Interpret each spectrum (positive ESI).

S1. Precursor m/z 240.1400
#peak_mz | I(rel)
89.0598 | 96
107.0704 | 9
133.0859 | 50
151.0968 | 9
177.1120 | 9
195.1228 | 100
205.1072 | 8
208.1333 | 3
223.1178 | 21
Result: No confident match or formula. RT = 157 s

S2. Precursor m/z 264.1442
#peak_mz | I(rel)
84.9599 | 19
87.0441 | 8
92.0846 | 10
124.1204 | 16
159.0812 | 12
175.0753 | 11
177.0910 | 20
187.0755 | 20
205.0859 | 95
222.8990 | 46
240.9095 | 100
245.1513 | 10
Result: Composition C11H22NO6+; not identified further. A better scan would help confirm this. RT = 157 s

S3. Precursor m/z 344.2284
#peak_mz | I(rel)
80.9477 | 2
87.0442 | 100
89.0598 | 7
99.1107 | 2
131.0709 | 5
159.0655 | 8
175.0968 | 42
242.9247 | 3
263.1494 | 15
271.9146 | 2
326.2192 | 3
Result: [M+NH4]+ of C14H30O8; best candidate, uncertain: heptaethylene glycol, OCCOCCOCCOCCOCCOCCOCCO. Estimated probability 0.66. RT = 158 s.
Candidates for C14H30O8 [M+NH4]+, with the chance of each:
  heptaethylene glycol, OCCOCCOCCOCCOCCOCCOCCO 66%
  other 34%
Peak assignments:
  263.1494 = C12H23O6+ (loss of C2H11NO2)
  175.0968 = C8H15O4+ (loss of C6H19NO4)
  159.0655 = C7H11O4+ (loss of C7H23NO4)
  131.0709 = C6H11O3+
  89.0598 = C4H9O2+
  87.0442 = C4H7O2+

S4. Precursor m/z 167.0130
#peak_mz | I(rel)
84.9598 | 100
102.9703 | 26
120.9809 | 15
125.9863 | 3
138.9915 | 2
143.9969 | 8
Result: Reads as inorganic or metal-containing ion. Estimated probability 0.80. RT = 160 s

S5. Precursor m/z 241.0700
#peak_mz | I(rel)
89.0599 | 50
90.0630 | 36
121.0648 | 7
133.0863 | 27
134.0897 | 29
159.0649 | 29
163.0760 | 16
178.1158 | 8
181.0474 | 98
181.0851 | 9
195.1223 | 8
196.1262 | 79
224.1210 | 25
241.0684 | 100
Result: Low-mass fragments fit 133.0863 C6H13O3+, 121.0648 C8H9O+, 89.0599 C4H9O2+. RT = 161 s

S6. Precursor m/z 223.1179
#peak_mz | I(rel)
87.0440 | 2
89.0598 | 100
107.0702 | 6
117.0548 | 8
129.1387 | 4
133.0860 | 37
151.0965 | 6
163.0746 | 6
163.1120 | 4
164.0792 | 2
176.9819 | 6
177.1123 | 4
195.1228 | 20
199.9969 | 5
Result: [M+H]+ of C9H18O6; best candidate, uncertain: 2-[2-[2-(2-hydroxyethoxy)ethoxy]ethoxy]ethyl formate, O=COCCOCCOCCOCCO. Estimated probability 0.51. RT = 164 s.
Candidates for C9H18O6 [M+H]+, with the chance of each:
  2-[2-[2-(2-hydroxyethoxy)ethoxy]ethoxy]ethyl formate, O=COCCOCCOCCOCCO 51%
  other 49%
Peak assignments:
  195.1228 = C8H19O5+ (loss of CO)
  177.1123 = C8H17O4+ (loss of CH2O2)
  151.0965 = C6H15O4+ (loss of C3H4O2)
  133.0860 = C6H13O3+ (loss of C3H6O3)
  117.0548 = C5H9O3+ (loss of C4H10O3)
  107.0702 = C4H11O3+ (loss of C5H8O3)
  89.0598 = C4H9O2+ (loss of C5H10O4)

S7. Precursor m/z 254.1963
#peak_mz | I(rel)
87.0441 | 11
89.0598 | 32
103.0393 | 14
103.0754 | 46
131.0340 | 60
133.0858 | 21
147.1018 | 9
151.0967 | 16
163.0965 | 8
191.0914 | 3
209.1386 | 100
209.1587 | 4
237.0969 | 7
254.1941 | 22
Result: C11H28NO5+; most likely C11H24O5 as [M+NH4]+. No structure assigned. Estimated probability 0.74. RT = 164 s.
Candidates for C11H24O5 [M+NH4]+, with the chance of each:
  1-[2-[2-(2-ethoxyethoxy)ethoxy]ethoxy]-2-methoxyethane, CCOCCOCCOCCOCCOC 21%
  other 79%
Peak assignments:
  254.1941 = precursor
  209.1386 = C9H21O5+ (loss of C2H7N)
  151.0967 = C6H15O4+ (loss of C5H13NO)
  133.0858 = C6H13O3+ (loss of C5H15NO2)
  103.0754 = C5H11O2+ (loss of C6H17NO3)
  103.0393 = C4H7O3+ (loss of C7H21NO2)
  89.0598 = C4H9O2+ (loss of C7H19NO3)
  87.0441 = C4H7O2+ (loss of C7H21NO3)

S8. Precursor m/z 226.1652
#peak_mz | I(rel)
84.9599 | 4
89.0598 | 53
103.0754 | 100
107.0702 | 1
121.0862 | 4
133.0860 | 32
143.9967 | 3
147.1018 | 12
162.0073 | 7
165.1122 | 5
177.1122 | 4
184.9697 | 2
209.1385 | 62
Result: Likely COCCOCCOCCOCCO (C9H20O5, [M+NH4]+). Estimated probability 0.81. RT = 169 s.
Candidates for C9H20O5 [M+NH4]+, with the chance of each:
  COCCOCCOCCOCCO 81%
  other 19%
Peak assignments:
  209.1385 = C9H21O5+ (loss of NH3)
  165.1122 = C7H17O4+ (loss of C2H7NO)
  147.1018 = C7H15O3+ (loss of C2H9NO2)
  133.0860 = C6H13O3+ (loss of C3H11NO2)
  121.0862 = C5H13O3+ (loss of C4H11NO2)
  103.0754 = C5H11O2+ (loss of C4H13NO3)
  89.0598 = C4H9O2+ (loss of C5H15NO3)

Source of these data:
Source given for the study: environmental samples
Mass spectrometer: Q Exactive
Study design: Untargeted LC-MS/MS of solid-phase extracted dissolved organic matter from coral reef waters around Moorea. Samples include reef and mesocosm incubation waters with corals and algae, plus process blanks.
Extract: solid-phase extraction (PPL)
Material: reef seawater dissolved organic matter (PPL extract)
Setting: coral reef, Moorea
Dataset: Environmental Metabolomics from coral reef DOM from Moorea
